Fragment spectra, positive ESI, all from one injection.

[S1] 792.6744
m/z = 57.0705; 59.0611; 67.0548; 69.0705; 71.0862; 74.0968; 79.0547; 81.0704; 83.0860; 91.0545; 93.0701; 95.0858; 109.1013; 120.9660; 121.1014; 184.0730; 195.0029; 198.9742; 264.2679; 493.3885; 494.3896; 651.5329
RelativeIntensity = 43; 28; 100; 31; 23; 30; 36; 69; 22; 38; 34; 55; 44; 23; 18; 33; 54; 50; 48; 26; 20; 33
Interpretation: Low-mass fragments fit 121.1014 C9H13+, 109.1013 C8H13+, 95.0858 C7H11+, 93.0701 C7H9+, 91.0545 C7H7+, 83.0860 C6H11+, 81.0704 C6H9+, 79.0547 C6H7+, 74.0968 C4H12N+, 71.0862 C5H11+, 69.0705 C5H9+, 67.0548 C5H7+, 59.0611 C2H7N2+, 57.0705 C4H9+. tR 317 s.

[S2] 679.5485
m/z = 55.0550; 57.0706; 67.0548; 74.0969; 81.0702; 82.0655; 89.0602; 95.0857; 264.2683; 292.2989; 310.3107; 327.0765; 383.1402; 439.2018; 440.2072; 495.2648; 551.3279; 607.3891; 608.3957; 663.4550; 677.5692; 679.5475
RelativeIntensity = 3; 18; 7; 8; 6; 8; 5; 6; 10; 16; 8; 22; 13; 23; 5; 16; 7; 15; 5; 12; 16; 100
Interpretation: Low-mass fragments fit 95.0857 C7H11+, 89.0602 C4H9O2+, 82.0655 C5H8N+, 81.0702 C6H9+, 74.0969 C4H12N+, 67.0548 C5H7+, 57.0706 C4H9+, 55.0550 C4H7+. tR 315 s.

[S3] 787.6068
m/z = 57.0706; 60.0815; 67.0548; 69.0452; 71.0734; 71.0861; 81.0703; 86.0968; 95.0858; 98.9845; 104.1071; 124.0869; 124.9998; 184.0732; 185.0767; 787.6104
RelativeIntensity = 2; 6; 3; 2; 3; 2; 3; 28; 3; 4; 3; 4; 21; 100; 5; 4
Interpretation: Tentative composition C44H85NO8P+. The selected precursor is its M+1 isotope peak. tR 316 s.

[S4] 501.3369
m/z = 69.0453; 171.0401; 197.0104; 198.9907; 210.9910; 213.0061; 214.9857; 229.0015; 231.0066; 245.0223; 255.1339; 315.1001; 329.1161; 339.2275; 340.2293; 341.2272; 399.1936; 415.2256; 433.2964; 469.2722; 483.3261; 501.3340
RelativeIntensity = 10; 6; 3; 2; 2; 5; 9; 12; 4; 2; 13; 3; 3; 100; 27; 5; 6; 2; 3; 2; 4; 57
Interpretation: Low-mass fragments fit 171.0401 C6H7N2O4+, 69.0453 C3H5N2+. Ranked ion formulas (unconfirmed): C26H49N2O5S+, score 0.24. tR 315 s.

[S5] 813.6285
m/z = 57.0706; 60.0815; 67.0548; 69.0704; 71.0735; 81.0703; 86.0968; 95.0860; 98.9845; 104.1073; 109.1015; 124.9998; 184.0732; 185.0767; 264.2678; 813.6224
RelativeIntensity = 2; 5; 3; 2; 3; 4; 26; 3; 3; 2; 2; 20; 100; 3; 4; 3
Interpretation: Low-mass fragments fit 86.0968 C5H12N+, 60.0815 C3H10N+. tR 316 s.

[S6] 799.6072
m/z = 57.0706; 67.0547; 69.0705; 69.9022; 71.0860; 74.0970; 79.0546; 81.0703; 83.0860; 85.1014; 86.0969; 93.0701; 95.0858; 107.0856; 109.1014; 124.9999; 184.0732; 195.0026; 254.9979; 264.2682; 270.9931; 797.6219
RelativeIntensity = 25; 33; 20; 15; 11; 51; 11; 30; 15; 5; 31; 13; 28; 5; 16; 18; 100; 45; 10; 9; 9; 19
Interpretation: Low-mass fragments fit 109.1014 C8H13+, 95.0858 C7H11+, 93.0701 C7H9+, 86.0969 C5H12N+, 83.0860 C6H11+, 81.0703 C6H9+, 79.0546 C6H7+, 74.0970 C4H12N+, 71.0860 C5H11+, 69.0705 C5H9+, 67.0547 C5H7+, 57.0706 C4H9+. tR 318 s.

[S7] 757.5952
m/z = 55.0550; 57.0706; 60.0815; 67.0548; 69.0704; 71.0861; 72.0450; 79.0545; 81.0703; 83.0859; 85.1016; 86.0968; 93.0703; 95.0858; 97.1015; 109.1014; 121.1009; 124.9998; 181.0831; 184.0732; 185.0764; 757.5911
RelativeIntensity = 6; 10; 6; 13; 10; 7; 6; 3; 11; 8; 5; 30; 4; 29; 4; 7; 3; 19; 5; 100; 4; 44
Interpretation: Low-mass fragments fit 109.1014 C8H13+, 95.0858 C7H11+, 86.0968 C5H12N+, 83.0859 C6H11+, 81.0703 C6H9+, 72.0450 C3H6NO+, 71.0861 C5H11+, 69.0704 C5H9+, 67.0548 C5H7+, 60.0815 C3H10N+, 57.0706 C4H9+, 55.0550 C4H7+. tR 317 s.

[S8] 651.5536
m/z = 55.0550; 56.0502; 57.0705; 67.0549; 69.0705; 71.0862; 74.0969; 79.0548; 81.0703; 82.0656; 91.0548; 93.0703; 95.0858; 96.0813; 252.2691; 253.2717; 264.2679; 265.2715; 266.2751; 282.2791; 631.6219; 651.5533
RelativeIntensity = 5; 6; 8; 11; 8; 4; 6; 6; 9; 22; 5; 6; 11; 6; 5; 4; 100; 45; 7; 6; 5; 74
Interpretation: Low-mass fragments fit 96.0813 C6H10N+, 95.0858 C7H11+, 93.0703 C7H9+, 82.0656 C5H8N+, 81.0703 C6H9+, 79.0548 C6H7+, 74.0969 C4H12N+, 69.0705 C5H9+, 67.0549 C5H7+, 57.0705 C4H9+, 56.0502 C3H6N+. tR 316 s.

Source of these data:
MS platform: Q Exactive Plus
Study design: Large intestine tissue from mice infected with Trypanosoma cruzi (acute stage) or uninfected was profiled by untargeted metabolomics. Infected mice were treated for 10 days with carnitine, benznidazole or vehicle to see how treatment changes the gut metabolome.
Run type: standard
Method: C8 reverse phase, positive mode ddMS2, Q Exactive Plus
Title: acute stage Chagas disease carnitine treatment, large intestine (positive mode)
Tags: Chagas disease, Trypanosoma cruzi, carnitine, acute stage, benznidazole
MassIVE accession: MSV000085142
